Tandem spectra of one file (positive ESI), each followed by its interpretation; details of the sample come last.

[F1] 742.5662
89.0602 (15, C4H9O2+), 133.0859 (9), 177.1120 (3), 311.2940 (100, C20H39O2+), 312.2973 (23)
Result: Tentatively CCCCCCCCCCCCCCCCCC(=O)OCCOCCOCCOCCOCCOCCOCCOCCOCCOCCO or a related isomer (C38H76O12, [M+NH4]+). Class: Fatty Acyls. (p = 0.69). Elutes at 358 s.
Candidates for C38H76O12 [M+NH4]+, with the chance of each: CCCCCCCCCCCCCCCCCC(=O)OCCOCCOCCOCCOCCOCCOCCOCCOCCOCCO: 69% | something else: 31%

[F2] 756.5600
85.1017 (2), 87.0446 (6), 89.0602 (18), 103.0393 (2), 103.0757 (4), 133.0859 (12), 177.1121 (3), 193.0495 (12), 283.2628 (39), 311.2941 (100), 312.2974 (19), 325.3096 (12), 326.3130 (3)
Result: Fragments with one fitting formula: 89.0602 C4H9O2+, 87.0446 C4H7O2+. Possible markers: 89.0602 (polyethylene glycol unit). Elutes at 361 s.

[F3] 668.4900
85.1017 (3), 87.0446 (5, C4H7O2+), 89.0602 (17, C4H9O2+), 101.0601 (2), 103.0392 (3), 103.0757 (4, C5H11O2+), 133.0859 (11), 177.1120 (3), 193.0495 (2), 283.2628 (66, C18H35O2+), 311.2941 (100, C20H39O2+), 312.2973 (24), 325.3096 (6, C21H41O2+)
Result: Tentatively CCCCCCCCCCCCCCCCCC(=O)OCCOCCOCCOCCOCCOCCOCCOCC(=O)O or a related isomer (C34H66O11, [M+NH4]+). (p = 0.70). Elutes at 361 s.
Candidates for C34H66O11 [M+NH4]+, with the chance of each: CCCCCCCCCCCCCCCCCC(=O)OCCOCCOCCOCCOCCOCCOCCOCC(=O)O: 70% | something else: 30%

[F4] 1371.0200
87.0446 (7, C4H7O2+), 97.0653 (4, C6H9O+), 99.0808 (10, C6H11O+), 101.0965 (5, C6H13O+), 115.0756 (25, C6H11O2+), 117.0912 (100, C6H13O2+), 118.0961 (5), 157.1245 (4), 175.1328 (35, C9H19O3+), 176.1363 (3), 233.1746 (13, C12H25O4+), 234.1820 (2), 291.2156 (3), 447.3466 (7, C28H47O4+)
Result: [M+NH4]+ of C69H140O24, probably CC(O)COC(C)COC(C)COC(C)COC(C)COC(C)COC(C)COC(C)COC(C)COC(C)COC(C)COC(C)COC(C)COC(C)COC(C)COC(C)COC(C)COC(C)COC(C)COC(C)COC(C)COC(C)COC(C)CO. (p = 0.72). Elutes at 362 s.
Candidates for C69H140O24 [M+NH4]+, with the chance of each: CC(O)COC(C)COC(C)COC(C)COC(C)COC(C)COC(C)COC(C)COC(C)COC(C)COC(C)COC(C)COC(C)COC(C)COC(C)COC(C)COC(C)COC(C)COC(C)COC(C)COC(C)COC(C)COC(C)CO: 72% | something else: 28%

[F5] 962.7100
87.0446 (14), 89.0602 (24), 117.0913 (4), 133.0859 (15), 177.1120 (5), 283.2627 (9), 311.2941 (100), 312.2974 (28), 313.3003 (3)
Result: Fragments with one fitting formula: 89.0602 C4H9O2+, 87.0446 C4H7O2+. Possible markers: 89.0602 (polyethylene glycol unit). Elutes at 362 s.

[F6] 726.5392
85.1017 (2), 87.0446 (4, C4H7O2+), 89.0602 (10, C4H9O2+), 103.0757 (6, C5H11O2+), 117.0912 (3), 133.0860 (6), 227.2003 (8, C14H27O2+), 283.2629 (3), 297.2784 (3), 311.2942 (100, C20H39O2+), 312.2974 (26), 313.3004 (2), 339.3255 (22, C22H43O2+), 340.3289 (6), 726.5361 (3, C37H76NO12+ (precursor))
Result: C37H76NO12+; most likely C37H72O12 as [M+NH4]+. No structure assigned. (p = 0.84). Elutes at 364 s.
Candidates for C37H72O12 [M+NH4]+, with the chance of each: CCCCCCCCCCCCCCCCCC(=O)OCCOCCOCCOCCOCCOCCOCCOCCOCCC(=O)O: 45% | CCCCCCCCCCCCCCCCCC(=O)OCCOCCOCCOCCOCCOCCOCCOCCOCC(=O)OC: 20% | something else: 35%

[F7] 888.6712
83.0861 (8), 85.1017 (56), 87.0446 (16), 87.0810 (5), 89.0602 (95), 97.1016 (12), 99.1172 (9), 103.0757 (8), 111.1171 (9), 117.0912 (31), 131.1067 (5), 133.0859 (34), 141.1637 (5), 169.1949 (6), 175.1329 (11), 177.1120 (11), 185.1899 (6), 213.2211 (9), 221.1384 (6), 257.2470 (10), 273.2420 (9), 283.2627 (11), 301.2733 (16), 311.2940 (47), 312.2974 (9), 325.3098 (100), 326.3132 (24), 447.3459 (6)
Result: Fragments with one fitting formula: 169.1949 C12H25+, 141.1637 C10H21+, 111.1171 C8H15+, 99.1172 C7H15+, 97.1016 C7H13+, 89.0602 C4H9O2+, 87.0446 C4H7O2+, 85.1017 C6H13+, 83.0861 C6H11+. Possible markers: 89.0602 (polyethylene glycol unit). Elutes at 365 s.

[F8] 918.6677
81.0705 (2), 87.0446 (9, C4H7O2+), 89.0602 (25, C4H9O2+), 95.0859 (2), 103.0394 (3), 117.0913 (2), 131.0702 (2), 133.0860 (15), 177.1121 (4), 283.2628 (17, C18H35O2+), 311.2941 (100, C20H39O2+), 312.2974 (21), 339.3249 (2)
Result: Tentatively CCCCCCCCCCCCCCCCCC(=O)OCCOCCOCCOCCOCCOCCOCCOCCOCCOCCOCCOCCOCCOCCO or a related isomer (C46H92O16, [M+NH4]+). Class: Fatty Acyls. (p = 0.69). Elutes at 367 s.
Candidates for C46H92O16 [M+NH4]+, with the chance of each: CCCCCCCCCCCCCCCCCC(=O)OCCOCCOCCOCCOCCOCCOCCOCCOCCOCCOCCOCCOCCOCCO: 69% | something else: 31%

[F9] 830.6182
87.0446 (5, C4H7O2+), 89.0602 (21, C4H9O2+), 133.0859 (13), 177.1120 (4), 311.2941 (100, C20H39O2+), 312.2973 (23), 340.3289 (2)
Result: [M+NH4]+ of C42H84O14; probably CCCCCCCCCCCCCCCCCC(=O)OCCOCCOCCOCCOCCOCCOCCOCCOCCOCCOCCOCCO or a near isomer. Class: Fatty Acyls. (p = 0.73). Elutes at 368 s.
Candidates for C42H84O14 [M+NH4]+, with the chance of each: CCCCCCCCCCCCCCCCCC(=O)OCCOCCOCCOCCOCCOCCOCCOCCOCCOCCOCCOCCO: 73% | something else: 27%

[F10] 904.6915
81.0706 (2), 83.0861 (5, C6H11+), 85.1017 (17, C6H13+), 87.0446 (19, C4H7O2+), 89.0602 (100, C4H9O2+), 90.0634 (4), 97.1016 (8, C7H13+), 107.0707 (2), 111.1170 (4, C8H15+), 117.0912 (13, C6H13O2+), 131.0703 (6, C6H11O3+), 133.0860 (56), 134.0893 (4), 161.1171 (2), 175.0963 (3), 177.1121 (20), 221.1381 (3), 283.2620 (2), 311.2939 (4, C20H39O2+), 339.3253 (13, C22H43O2+), 340.3287 (14), 341.3373 (5), 447.3480 (3), 904.6959 (4, C46H98NO15+ (precursor))
Result: C46H98NO15+; most likely C46H94O15 as [M+NH4]+. No structure assigned. Class: Organooxygen compounds. (p = 0.87). Elutes at 370 s.
Candidates for C46H94O15 [M+NH4]+, with the chance of each: CCCCCCCCCCCCCCCCCCOCCOCCOCCOCCOCCOCCOCCOCCOCCOCCOCCOCCOCCOCCO: 48% | something else: 52%

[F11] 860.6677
81.0705 (3), 83.0860 (4, C6H11+), 85.1017 (15, C6H13+), 87.0446 (15, C4H7O2+), 89.0602 (100, C4H9O2+), 90.0635 (5), 95.0859 (3), 97.1016 (7, C7H13+), 99.0811 (2), 99.1172 (2), 111.1172 (4, C8H15+), 115.0756 (3), 117.0913 (13, C6H13O2+), 131.0705 (5, C6H11O3+), 133.0860 (57), 134.0894 (5), 157.1223 (4, C9H17O2+), 175.0964 (3), 177.1121 (20), 221.1387 (3), 283.2623 (3), 311.2943 (4, C20H39O2+), 312.2972 (3), 339.3255 (43, C22H43O2+), 340.3288 (45), 341.3332 (13), 447.3462 (3), 860.6649 (4, C44H94NO14+ (precursor))
Result: Tentatively CCCCCCCCCCCCCCCCCCOCCOCCOCCOCCOCCOCCOCCOCCOCCOCCOCCOCCOCCO or a related isomer (C44H90O14, [M+NH4]+). Class: Organooxygen compounds. (p = 0.56). Elutes at 371 s.
Candidates for C44H90O14 [M+NH4]+, with the chance of each: CCCCCCCCCCCCCCCCCCOCCOCCOCCOCCOCCOCCOCCOCCOCCOCCOCCOCCOCCO: 56% | something else: 44%

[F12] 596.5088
83.0860 (5, C6H11+), 85.1017 (19, C6H13+), 87.0446 (5, C4H7O2+), 89.0602 (100), 90.0635 (5), 97.1016 (8, C7H13+), 99.1171 (3), 107.0705 (2), 111.1171 (5, C8H15+), 117.0912 (6, C6H13O2+), 133.0859 (56), 134.0893 (4), 177.1120 (19), 221.1379 (4), 255.2314 (4), 283.1742 (3), 283.2626 (2), 297.2786 (2), 327.2007 (9, C14H31O8+), 339.3254 (3), 340.3286 (5), 341.3395 (5), 385.3672 (3), 447.3475 (3), 579.4828 (11, C32H67O8+), 580.4869 (4)
Result: Tentatively CCCCCCCCCCCCCCCCCCOCCOCCOCCOCCOCCOCCOCCO or a related isomer (C32H66O8, [M+NH4]+). Class: Organooxygen compounds. (p = 0.65). Elutes at 374 s.
Candidates for C32H66O8 [M+NH4]+, with the chance of each: CCCCCCCCCCCCCCCCCCOCCOCCOCCOCCOCCOCCOCCO: 65% | something else: 35%

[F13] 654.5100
89.0602 (11), 99.0808 (2), 115.0756 (4), 117.0912 (5, C6H13O2+), 133.0859 (7), 157.1222 (7, C9H17O2+), 175.1327 (2), 177.1121 (2), 311.2941 (100, C20H39O2+), 312.2973 (24)
Result: [M+NH4]+ of C34H68O10; probably CCCCCCCCCCCCCCCCCC(=O)OCCOCCOCCOCCOCCOCCOCCOCCO or a near isomer. Class: Fatty Acyls. (p = 0.73). Elutes at 375 s.
Candidates for C34H68O10 [M+NH4]+, with the chance of each: CCCCCCCCCCCCCCCCCC(=O)OCCOCCOCCOCCOCCOCCOCCOCCO: 73% | something else: 27%

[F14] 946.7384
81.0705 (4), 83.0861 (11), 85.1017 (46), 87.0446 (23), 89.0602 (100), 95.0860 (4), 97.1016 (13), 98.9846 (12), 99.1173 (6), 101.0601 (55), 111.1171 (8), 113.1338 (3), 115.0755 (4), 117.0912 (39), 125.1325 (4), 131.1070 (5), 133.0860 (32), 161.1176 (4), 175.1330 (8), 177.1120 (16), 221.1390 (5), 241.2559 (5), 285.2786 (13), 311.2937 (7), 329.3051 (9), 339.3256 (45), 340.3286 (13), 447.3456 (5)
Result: Fragments with one fitting formula: 111.1171 C8H15+, 99.1173 C7H15+, 97.1016 C7H13+, 89.0602 C4H9O2+, 87.0446 C4H7O2+, 85.1017 C6H13+, 83.0861 C6H11+. Possible markers: 89.0602 (polyethylene glycol unit). Elutes at 377 s.

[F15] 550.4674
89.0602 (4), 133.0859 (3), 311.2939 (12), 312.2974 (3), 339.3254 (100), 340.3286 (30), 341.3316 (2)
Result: C30H64NO7+; most likely C30H60O7 as [M+NH4]+. No structure assigned. Some main peaks are unassigned, so the spectrum may be mixed. Elutes at 377 s.

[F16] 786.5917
87.0446 (4), 89.0602 (19, C4H9O2+), 98.9845 (3), 113.0598 (2), 115.0756 (3), 117.0911 (2), 133.0859 (12), 177.1120 (3), 283.2627 (3), 311.2941 (100, C20H39O2+), 312.2974 (24)
Result: Tentatively CCCCCCCCCCCCCCCCCC(=O)OCCOCCOCCOCCOCCOCCOCCOCCOCCOCCOCCO or a related isomer (C40H80O13, [M+NH4]+). Class: Fatty Acyls. (p = 0.68). Elutes at 379 s.
Candidates for C40H80O13 [M+NH4]+, with the chance of each: CCCCCCCCCCCCCCCCCC(=O)OCCOCCOCCOCCOCCOCCOCCOCCOCCOCCOCCO: 68% | something else: 32%

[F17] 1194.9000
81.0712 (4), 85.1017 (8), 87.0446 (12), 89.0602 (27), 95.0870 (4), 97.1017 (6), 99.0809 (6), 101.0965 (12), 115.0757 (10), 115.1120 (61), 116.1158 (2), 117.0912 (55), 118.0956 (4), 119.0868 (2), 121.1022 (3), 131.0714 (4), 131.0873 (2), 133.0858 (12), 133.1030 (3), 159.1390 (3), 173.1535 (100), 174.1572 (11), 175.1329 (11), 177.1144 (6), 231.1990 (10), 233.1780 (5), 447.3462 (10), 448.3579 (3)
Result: Fragments with one fitting formula: 97.1017 C7H13+, 89.0602 C4H9O2+, 87.0446 C4H7O2+, 85.1017 C6H13+. Possible markers: 89.0602 (polyethylene glycol unit). Elutes at 386 s.

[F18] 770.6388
83.0869 (23, C6H11+), 85.1017 (100, C6H13+), 87.0446 (28, C4H7O2+), 87.0809 (29, C5H11O+), 89.0602 (97), 97.1016 (36, C7H13+), 99.1173 (14, C7H15+), 101.0600 (35, C5H9O2+), 103.0756 (29, C5H11O2+), 111.1170 (27, C8H15+), 115.0755 (12, C6H11O2+), 117.0912 (44, C6H13O2+), 125.1325 (8, C9H17+), 133.0860 (35), 175.1327 (23, C9H19O3+), 177.1119 (10), 241.2564 (8), 271.2628 (41, C17H35O2+), 272.2663 (9), 283.2628 (28, C18H35O2+), 297.2783 (8, C19H37O2+), 311.2939 (44, C20H39O2+), 312.2976 (10), 329.3044 (43, C20H41O3+), 330.3075 (10), 339.3253 (71, C22H43O2+), 340.3286 (18), 447.3462 (16)
Result: Ion formula probably C41H88NO11+. (p = 0.57). Elutes at 387 s.

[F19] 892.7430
95.0859 (2), 283.2627 (100, C18H35O2+), 284.2660 (19), 311.2939 (92, C20H39O2+), 312.2972 (20), 892.7422 (3, C50H102NO11+ (precursor))
Result: [M+NH4]+ of C50H98O11; probably CCCCCCCCCCCCCCCCCC(=O)OCCOCCOCCOCCOCCOCCOCCOCCOC(=O)CCCCCCCCCCCCCCC or a near isomer. Class: Glycerolipids. (p = 0.75). Elutes at 389 s.
Candidates for C50H98O11 [M+NH4]+, with the chance of each: CCCCCCCCCCCCCCCCCC(=O)OCCOCCOCCOCCOCCOCCOCCOCCOC(=O)CCCCCCCCCCCCCCC: 75% | something else: 25%

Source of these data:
Organism: Homo sapiens
Acquired on: Q Exactive
Preparation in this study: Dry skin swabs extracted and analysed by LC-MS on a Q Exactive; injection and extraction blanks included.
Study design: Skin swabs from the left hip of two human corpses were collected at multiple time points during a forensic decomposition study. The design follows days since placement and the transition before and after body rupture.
Clinical group: post rupture
Material: skin swab, left hip (dry swab)
Time: 6 days since placement
Project: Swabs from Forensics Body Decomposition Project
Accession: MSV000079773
